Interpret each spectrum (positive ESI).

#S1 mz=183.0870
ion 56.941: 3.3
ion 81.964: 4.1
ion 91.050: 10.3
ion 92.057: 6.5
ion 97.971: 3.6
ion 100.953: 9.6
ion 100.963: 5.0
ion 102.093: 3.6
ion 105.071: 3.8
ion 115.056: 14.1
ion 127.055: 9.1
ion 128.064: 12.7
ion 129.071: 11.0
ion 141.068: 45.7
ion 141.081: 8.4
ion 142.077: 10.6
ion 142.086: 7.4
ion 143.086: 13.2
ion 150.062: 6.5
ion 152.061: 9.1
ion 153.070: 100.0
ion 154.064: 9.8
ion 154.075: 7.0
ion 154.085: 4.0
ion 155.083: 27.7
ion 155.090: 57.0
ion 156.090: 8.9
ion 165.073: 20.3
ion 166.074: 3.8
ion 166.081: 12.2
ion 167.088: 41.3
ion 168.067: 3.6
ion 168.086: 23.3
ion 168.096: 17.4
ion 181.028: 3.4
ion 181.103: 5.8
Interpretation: Best ion formula, uncertain: C6H15O6+. Some main peaks are unassigned, so the spectrum may be mixed. Observed at 391 s.

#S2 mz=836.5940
ion 87.042: 2.1
ion 89.061: 7.1 (C4H9O2+)
ion 99.119: 1.6
ion 117.090: 4.3 (C6H13O2+)
ion 133.083: 13.2
ion 133.092: 12.9
ion 135.111: 3.7
ion 140.160: 2.5
ion 141.164: 1.5 (C10H21+)
ion 161.120: 2.4
ion 177.113: 8.8 (C8H17O4+)
ion 177.124: 4.0
ion 221.141: 4.3
ion 265.155: 1.8
ion 265.171: 3.1
ion 267.178: 1.3 (C12H27O6+)
ion 274.242: 1.4
ion 309.190: 4.2 (C14H29O7+)
ion 311.216: 1.3
ion 353.218: 2.9 (C16H33O8+)
ion 355.250: 1.4 (C20H35O5+)
ion 397.266: 1.3
ion 485.290: 1.4
ion 494.405: 2.1 (C26H56NO7+)
ion 530.092: 1.6
ion 626.452: 1.3
ion 661.413: 2.1
ion 672.231: 1.9
ion 679.416: 7.2 (C30H63O16+)
ion 709.217: 1.2
ion 728.312: 3.5
ion 776.569: 1.4
ion 819.572: 19.9 (C40H83O16+ (NH3 lost))
ion 820.565: 11.1 (C39H82NO16+ (CH4 lost))
ion 821.553: 1.5
ion 836.597: 100.0 (C40H86NO16+ precursor)
Interpretation: The ion is C40H86NO16+. A better scan would help confirm this. (p = 0.96). Observed at 579 s.

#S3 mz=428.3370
ion 84.091: 14.9
ion 91.054: 12.8 (C7H7+)
ion 107.084: 30.6 (C8H11+)
ion 109.101: 9.8 (C8H13+)
ion 121.038: 6.2
ion 133.107: 5.9
ion 148.092: 9.8
ion 159.118: 8.6 (C12H15+)
ion 171.138: 6.8 (C10H19O2+)
ion 185.135: 11.5
ion 195.066: 6.8 (C10H11O4+)
ion 197.129: 5.9
ion 211.096: 8.0 (C11H15O4+)
ion 216.874: 11.0
ion 220.210: 8.9
ion 229.055: 6.5
ion 256.273: 5.9
ion 263.148: 12.5
ion 264.099: 6.2
ion 283.871: 8.9
ion 294.229: 12.2 (C14H32NO5+)
ion 295.092: 7.1
ion 295.121: 6.2
ion 309.279: 100.0 (C20H37O2+)
ion 309.289: 31.3
ion 310.282: 34.5
ion 345.881: 6.5
ion 386.157: 10.7
ion 387.271: 7.4
ion 388.207: 7.7
ion 391.240: 6.8
ion 392.266: 7.4
ion 410.288: 8.0
ion 411.167: 6.8
ion 411.214: 6.2
ion 411.284: 22.9
Interpretation: Best ion formula, uncertain: C24H46NO5+. (p = 0.57). Observed at 551 s.

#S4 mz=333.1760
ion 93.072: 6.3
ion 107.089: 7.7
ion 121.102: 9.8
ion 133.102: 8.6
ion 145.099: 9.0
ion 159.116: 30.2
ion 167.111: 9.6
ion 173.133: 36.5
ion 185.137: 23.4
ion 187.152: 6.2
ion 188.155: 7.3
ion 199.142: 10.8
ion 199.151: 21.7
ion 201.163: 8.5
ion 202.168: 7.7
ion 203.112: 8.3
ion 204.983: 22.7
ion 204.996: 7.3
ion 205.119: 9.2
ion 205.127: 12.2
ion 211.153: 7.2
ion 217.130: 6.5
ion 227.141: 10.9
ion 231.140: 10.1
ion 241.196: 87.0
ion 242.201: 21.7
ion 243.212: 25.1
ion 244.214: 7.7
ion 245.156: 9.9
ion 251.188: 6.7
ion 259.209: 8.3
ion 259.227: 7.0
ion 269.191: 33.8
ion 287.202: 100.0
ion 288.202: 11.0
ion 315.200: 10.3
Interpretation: Best ion formula, uncertain: C16H26N2NaO4+. The call may need more than this one scan. Some main peaks are unassigned, so the spectrum may be mixed. Observed at 412 s.

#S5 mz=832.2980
ion 133.084: 2.2
ion 149.014: 2.1
ion 149.022: 9.0
ion 149.030: 9.7
ion 150.031: 2.4
ion 237.074: 5.1 (C12H13O5+)
ion 238.086: 7.5 (C15H12NO2+)
ion 281.097: 17.8 (C21H13O+)
ion 429.136: 3.0
ion 438.307: 2.4
ion 473.144: 100.0 (C24H25O10+)
ion 474.150: 24.3
ion 474.169: 5.7
ion 506.100: 3.8
ion 517.163: 6.2
ion 646.404: 2.0
ion 709.210: 41.8
ion 710.211: 9.4
ion 774.910: 2.1
ion 815.459: 3.8
ion 832.299: 3.5 (C40H50NO18+ precursor)
Interpretation: Ion C40H50NO18+, likely [M+NH4]+ of C40H46O18; structure open. (p = 0.79). Observed at 433 s.
Structure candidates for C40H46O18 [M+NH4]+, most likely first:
  O=C(OCCOCCO)c1ccc(C(=O)OCCOCCOC(=O)c2ccc(C(=O)OCCOCCOC(=O)c3ccc(C(=O)OCCOCCO)cc3)cc2)cc1, p=37%
  O=C(OCCOCCOCCO)c1ccc(C(=O)OCCOC(=O)c2ccc(C(=O)OCCOC(=O)c3ccc(C(=O)OCCOCCOCCO)cc3)cc2)cc1 (in silico), p=4%
  O=C(OCCOCCO)c1ccccc1C(=O)OCCOCCOC(=O)c1ccccc1C(=O)OCCOCCOC(=O)c1ccccc1C(=O)OCCOCCO (in silico), p=3%
  something else, p=56%

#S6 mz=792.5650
ion 85.105: 1.7
ion 87.044: 2.4 (C4H7O2+)
ion 89.061: 10.9 (C4H9O2+)
ion 118.103: 1.6
ion 133.087: 32.8 (C6H13O3+)
ion 139.923: 1.6
ion 141.167: 3.9
ion 175.098: 3.5 (C8H15O4+)
ion 177.115: 24.4
ion 219.122: 3.1 (C10H19O5+)
ion 221.135: 4.2
ion 221.145: 6.5
ion 221.151: 2.6
ion 265.166: 5.4 (C12H25O6+)
ion 273.246: 2.0
ion 273.260: 3.4 (C20H33+)
ion 309.186: 2.2 (C21H25O2+)
ion 309.198: 1.8
ion 353.218: 3.7 (C16H33O8+)
ion 371.235: 1.8 (C27H31O+)
ion 397.249: 1.8 (C29H33O+)
ion 415.279: 2.3
ion 441.265: 1.6
ion 485.300: 1.7
ion 591.371: 2.5
ion 607.277: 2.0
ion 617.380: 1.7
ion 625.457: 2.1
ion 635.385: 10.1 (C28H59O15+)
ion 636.407: 1.7
ion 687.499: 3.5
ion 775.518: 3.7
ion 775.547: 12.2 (C38H79O15+ (NH3 lost))
ion 775.572: 5.2
ion 776.562: 8.4
ion 792.572: 100.0 (C38H82NO15+ precursor)
Interpretation: Best ion formula, uncertain: C38H82NO15+. (p = 0.85). Observed at 578 s.

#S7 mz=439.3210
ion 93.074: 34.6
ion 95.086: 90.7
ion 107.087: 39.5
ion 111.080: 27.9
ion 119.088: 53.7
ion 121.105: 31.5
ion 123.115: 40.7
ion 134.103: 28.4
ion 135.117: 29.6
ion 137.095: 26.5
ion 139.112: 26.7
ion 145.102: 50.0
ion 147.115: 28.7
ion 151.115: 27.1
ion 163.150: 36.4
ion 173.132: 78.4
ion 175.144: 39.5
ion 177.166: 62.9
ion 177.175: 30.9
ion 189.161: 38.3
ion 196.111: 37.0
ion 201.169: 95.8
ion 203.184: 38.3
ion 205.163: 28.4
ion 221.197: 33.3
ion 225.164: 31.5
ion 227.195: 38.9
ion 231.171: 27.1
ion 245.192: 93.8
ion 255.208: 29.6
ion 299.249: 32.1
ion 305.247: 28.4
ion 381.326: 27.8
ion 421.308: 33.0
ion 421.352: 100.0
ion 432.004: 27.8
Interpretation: Best ion formula, uncertain: C29H43O3+. Some main peaks are unassigned, so the spectrum may be mixed. Observed at 458 s.

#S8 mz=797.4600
ion 141.018: 4.4 (C6H5O4+)
ion 159.027: 2.7
ion 163.062: 13.7
ion 177.045: 2.0
ion 189.163: 2.1
ion 191.180: 2.1
ion 203.180: 5.7 (C15H23+)
ion 207.175: 2.5
ion 217.195: 3.7
ion 365.320: 2.5
ion 383.331: 2.7
ion 405.353: 9.6 (C30H45+)
ion 423.362: 83.8 (C30H47O+)
ion 424.365: 20.1
ion 441.372: 100.0 (C30H49O2+)
ion 442.365: 6.1
ion 442.379: 20.1
ion 581.376: 3.1
ion 581.399: 2.3
ion 599.394: 26.5 (C36H55O7+)
ion 600.397: 4.8
ion 600.415: 2.7
ion 797.458: 5.5
Interpretation: [M+H]+ of C42H68O14; a weak lead is Soyasaponin III, CC1(C)CC(O)C2(C)CCC3(C)C(=CCC4C5(C)CCC(OC6OC(C(=O)O)C(O)C(O)C6OC6OC(CO)C(O)C(O)C6O)C(C)(CO)C5CCC43C)C2C1 or something close to it. Class: Prenol lipids. (p = 0.65). Observed at 434 s.
Structure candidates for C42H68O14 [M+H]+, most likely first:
  Soyasaponin III, CC1(C)CC(O)C2(C)CCC3(C)C(=CCC4C5(C)CCC(OC6OC(C(=O)O)C(O)C(O)C6OC6OC(CO)C(O)C(O)C6O)C(C)(CO)C5CCC43C)C2C1, p=65%
  CC1(C)CC2C3=CCC4C5(C)CCC(OC6OC(C(=O)O)C(O)C(O)C6OC6OC(CO)C(O)C(O)C6O)C(C)(CO)C5CCC4(C)C3(C)CCC2(C)CC1O, p=7%
  something else, p=28%

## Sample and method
Source given for the study: cover crops
Preparation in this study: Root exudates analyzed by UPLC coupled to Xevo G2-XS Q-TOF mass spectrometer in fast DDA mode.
Sample metadata: material: root exudate
Project: CoverCrop RootExudates LCMS/MS DDA
MassIVE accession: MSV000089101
